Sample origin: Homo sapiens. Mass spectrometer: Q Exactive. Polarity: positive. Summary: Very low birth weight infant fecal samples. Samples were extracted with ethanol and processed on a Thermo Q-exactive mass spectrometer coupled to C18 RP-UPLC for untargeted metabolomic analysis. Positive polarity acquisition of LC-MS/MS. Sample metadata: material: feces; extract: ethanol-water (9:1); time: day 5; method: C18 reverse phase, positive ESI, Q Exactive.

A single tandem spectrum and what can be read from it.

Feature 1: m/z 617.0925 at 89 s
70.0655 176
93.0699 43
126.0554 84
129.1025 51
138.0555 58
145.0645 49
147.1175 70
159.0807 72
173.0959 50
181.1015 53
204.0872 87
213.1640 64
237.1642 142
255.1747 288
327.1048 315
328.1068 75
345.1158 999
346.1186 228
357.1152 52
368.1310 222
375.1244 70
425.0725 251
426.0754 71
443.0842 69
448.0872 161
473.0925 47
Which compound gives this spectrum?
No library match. No confident formula. Low-mass fragments fit 147.1175 C11H15+, 138.0555 C7H8NO2+, 126.0554 C6H8NO2+, 70.0655 C4H8N+.
